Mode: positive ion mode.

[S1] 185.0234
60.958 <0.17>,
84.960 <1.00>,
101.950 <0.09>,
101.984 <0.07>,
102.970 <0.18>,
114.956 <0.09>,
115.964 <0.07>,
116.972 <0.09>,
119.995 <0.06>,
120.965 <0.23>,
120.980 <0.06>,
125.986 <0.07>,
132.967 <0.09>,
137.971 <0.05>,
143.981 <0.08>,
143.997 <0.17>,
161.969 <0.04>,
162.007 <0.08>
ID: Likely inorganic or metal-containing ion. Observed at 718 s.

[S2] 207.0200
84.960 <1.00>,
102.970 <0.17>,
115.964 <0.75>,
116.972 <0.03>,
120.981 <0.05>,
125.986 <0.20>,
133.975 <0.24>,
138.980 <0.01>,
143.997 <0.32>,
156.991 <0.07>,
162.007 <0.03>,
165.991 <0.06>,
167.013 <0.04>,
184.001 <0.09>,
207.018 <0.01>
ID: Likely inorganic or metal-containing ion. Observed at 714 s.

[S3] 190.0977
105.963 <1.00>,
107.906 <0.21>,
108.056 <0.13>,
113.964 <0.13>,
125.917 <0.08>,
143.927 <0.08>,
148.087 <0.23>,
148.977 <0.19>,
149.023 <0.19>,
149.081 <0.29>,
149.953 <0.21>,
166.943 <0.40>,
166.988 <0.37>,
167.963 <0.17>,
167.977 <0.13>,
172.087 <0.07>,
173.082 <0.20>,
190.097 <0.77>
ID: Tentative composition C10H12N3O+. This scan alone may not settle the call. Some main peaks are unassigned, so the spectrum may be mixed. Observed at 719 s.

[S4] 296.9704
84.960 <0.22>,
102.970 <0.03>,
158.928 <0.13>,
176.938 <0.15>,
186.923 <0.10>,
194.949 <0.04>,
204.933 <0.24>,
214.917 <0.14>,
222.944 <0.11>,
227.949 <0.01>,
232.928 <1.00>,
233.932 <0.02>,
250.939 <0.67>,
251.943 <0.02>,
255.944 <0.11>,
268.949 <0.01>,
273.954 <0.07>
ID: Likely inorganic or metal-containing ion. Observed at 714 s.

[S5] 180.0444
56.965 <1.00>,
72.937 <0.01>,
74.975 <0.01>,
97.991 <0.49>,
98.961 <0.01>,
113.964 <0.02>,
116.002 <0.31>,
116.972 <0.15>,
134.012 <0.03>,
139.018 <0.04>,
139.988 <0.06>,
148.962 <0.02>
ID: Probably not a sample metabolite as such: calcium adduct ion, CaC6H10N3O+. Observed at 720 s.

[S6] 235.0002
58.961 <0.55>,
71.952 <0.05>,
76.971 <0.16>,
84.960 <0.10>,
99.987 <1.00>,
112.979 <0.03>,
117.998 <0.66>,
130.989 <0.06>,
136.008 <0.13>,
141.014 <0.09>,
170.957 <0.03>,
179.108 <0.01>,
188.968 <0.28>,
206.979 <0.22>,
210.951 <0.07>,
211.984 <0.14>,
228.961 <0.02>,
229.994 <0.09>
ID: Likely inorganic or metal-containing ion. Observed at 718 s.

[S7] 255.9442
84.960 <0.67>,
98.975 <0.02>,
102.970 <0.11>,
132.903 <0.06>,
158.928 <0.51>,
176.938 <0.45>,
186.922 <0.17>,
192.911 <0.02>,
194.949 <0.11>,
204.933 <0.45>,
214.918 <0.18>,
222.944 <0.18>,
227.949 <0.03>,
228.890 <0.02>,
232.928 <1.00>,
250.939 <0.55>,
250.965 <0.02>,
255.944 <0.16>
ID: Likely inorganic or metal-containing ion. Observed at 716 s.

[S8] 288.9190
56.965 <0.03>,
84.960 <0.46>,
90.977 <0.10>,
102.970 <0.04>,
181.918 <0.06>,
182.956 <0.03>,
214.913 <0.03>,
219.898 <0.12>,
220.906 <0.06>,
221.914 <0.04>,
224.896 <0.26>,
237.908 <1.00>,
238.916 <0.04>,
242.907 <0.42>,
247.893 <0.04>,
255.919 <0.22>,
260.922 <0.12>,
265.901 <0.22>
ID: Likely inorganic or metal-containing ion. Observed at 721 s.

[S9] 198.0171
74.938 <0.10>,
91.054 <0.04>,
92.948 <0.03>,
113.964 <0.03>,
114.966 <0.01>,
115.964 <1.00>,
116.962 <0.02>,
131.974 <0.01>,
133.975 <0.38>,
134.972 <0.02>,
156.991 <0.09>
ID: Likely inorganic or metal-containing ion. Observed at 713 s.

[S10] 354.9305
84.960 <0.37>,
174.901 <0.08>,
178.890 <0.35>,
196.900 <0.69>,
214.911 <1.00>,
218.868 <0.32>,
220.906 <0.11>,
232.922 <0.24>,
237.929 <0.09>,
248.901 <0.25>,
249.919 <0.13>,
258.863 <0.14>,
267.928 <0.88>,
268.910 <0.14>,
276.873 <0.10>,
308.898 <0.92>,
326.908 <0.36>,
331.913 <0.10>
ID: Likely inorganic or metal-containing ion. Observed at 719 s.

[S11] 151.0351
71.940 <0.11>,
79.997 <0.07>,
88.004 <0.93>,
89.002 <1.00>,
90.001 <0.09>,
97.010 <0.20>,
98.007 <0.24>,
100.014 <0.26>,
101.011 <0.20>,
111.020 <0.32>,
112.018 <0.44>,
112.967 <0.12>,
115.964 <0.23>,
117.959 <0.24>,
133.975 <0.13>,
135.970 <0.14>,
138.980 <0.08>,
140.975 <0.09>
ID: Probably not a sample metabolite as such: magnesium adduct ion, MgC5H7N2O2+. This scan alone may not settle the call. Observed at 711 s.

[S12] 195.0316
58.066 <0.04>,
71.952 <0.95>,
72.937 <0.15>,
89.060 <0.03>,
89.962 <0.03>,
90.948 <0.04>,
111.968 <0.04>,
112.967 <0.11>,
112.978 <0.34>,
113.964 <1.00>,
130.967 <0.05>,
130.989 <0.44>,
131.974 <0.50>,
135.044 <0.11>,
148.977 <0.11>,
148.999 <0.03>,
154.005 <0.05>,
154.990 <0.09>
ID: Likely inorganic or metal-containing ion. Observed at 718 s.

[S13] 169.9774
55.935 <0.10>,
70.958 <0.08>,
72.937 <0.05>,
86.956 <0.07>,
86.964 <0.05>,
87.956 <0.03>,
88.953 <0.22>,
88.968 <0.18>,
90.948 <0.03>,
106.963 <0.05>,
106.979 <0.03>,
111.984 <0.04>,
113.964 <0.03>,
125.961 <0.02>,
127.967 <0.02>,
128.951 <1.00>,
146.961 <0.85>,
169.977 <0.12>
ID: Likely inorganic or metal-containing ion. Observed at 716 s.

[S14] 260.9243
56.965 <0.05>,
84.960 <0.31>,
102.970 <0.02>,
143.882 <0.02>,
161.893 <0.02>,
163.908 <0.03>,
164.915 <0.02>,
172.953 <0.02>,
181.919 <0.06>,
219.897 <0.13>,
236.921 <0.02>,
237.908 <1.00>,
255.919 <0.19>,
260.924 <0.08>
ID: Likely inorganic or metal-containing ion. Observed at 723 s.

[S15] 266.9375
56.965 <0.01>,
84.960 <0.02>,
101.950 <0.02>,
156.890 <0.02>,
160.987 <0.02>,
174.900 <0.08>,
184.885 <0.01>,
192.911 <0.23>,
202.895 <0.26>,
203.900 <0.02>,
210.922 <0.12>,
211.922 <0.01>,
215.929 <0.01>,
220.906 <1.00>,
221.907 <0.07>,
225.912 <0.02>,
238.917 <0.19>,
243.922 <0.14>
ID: Likely inorganic or metal-containing ion. Observed at 715 s.

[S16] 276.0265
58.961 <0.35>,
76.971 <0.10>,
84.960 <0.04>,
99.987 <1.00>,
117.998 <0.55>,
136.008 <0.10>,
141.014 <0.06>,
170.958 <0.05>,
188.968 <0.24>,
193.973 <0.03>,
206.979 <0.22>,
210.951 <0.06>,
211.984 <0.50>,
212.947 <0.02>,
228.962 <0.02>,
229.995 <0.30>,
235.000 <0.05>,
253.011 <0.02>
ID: Likely inorganic or metal-containing ion. Observed at 718 s.

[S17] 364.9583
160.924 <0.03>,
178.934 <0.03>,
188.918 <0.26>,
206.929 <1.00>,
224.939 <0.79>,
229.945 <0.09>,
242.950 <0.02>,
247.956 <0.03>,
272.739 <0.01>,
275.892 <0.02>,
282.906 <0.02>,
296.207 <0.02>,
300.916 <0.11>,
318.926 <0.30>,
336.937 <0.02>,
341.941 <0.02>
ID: Likely inorganic or metal-containing ion. Observed at 720 s.

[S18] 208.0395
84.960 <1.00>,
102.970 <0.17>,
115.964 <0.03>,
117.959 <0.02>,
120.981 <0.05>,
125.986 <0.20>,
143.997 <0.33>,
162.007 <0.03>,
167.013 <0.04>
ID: Probably not a sample metabolite as such: calcium adduct ion, CaC7H10N3O2+. Observed at 716 s.

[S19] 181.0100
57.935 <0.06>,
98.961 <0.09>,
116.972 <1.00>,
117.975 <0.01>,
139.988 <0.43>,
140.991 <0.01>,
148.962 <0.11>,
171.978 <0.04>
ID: Likely inorganic or metal-containing ion. Observed at 711 s.

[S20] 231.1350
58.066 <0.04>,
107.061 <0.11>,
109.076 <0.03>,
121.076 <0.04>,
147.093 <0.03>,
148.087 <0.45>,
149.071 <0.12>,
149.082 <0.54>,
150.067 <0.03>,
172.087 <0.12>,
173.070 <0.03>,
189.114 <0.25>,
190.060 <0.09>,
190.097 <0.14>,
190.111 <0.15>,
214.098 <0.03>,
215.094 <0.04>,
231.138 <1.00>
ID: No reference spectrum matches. Ranked ion formulas (unconfirmed): C11H15N6+ (65% of fragment height). Assuming C11H15N6+: assigned ions: 189.114 C10H13N4+, 172.087 C10H10N3+, 149.082 C7H9N4+, 148.087 C8H10N3+, 121.076 C7H9N2+, 109.076 C6H9N2+, 107.061 C6H7N2+, 58.066 C3H8N+. Observed at 712 s.

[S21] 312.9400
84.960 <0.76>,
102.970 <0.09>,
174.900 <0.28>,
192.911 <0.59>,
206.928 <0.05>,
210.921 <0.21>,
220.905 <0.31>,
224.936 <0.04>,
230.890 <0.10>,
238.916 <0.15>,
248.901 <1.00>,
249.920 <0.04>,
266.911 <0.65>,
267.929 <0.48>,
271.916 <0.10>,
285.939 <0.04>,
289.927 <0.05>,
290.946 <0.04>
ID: Likely inorganic or metal-containing ion. Observed at 717 s.

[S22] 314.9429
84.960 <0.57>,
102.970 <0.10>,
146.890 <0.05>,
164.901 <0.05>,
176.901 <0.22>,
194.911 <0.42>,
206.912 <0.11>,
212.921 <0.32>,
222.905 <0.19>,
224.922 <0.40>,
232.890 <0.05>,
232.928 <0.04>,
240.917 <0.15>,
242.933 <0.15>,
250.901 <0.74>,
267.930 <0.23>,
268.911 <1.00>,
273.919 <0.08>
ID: Likely inorganic or metal-containing ion. Observed at 715 s.

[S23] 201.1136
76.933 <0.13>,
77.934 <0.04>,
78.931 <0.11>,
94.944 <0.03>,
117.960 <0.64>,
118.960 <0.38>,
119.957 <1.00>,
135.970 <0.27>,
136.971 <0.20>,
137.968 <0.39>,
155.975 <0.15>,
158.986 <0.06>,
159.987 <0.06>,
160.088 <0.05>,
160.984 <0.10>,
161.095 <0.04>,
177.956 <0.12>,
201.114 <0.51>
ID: Likely inorganic or metal-containing ion. Observed at 712 s.

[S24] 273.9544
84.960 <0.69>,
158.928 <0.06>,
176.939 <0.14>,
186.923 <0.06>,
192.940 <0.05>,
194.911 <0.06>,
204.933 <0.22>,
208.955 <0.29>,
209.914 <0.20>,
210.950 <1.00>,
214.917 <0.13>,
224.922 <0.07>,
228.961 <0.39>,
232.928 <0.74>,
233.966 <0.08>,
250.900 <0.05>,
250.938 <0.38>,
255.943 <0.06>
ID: Likely inorganic or metal-containing ion. Observed at 721 s.

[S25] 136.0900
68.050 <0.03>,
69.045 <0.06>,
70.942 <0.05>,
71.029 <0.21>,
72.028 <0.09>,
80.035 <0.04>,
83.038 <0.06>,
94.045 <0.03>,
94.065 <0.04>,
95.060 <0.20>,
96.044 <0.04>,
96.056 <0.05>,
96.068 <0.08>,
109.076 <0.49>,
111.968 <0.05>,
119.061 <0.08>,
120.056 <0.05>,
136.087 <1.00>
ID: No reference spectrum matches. Formula: undetermined. Observed at 711 s.

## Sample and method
Source given for the study: food fermentation metagenome
Instrument: Q Exactive
Preparation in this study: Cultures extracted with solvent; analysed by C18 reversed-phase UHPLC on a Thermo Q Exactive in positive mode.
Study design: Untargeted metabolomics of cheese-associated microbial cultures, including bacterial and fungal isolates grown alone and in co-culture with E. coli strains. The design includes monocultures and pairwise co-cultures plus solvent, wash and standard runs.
Sample: treatment: monoculture; method: C18 RP-UHPLC positive, Q Exactive
Dataset: cheese cultures - Jan 2018
Tags: cheese, bacteria, fungi, untargeted
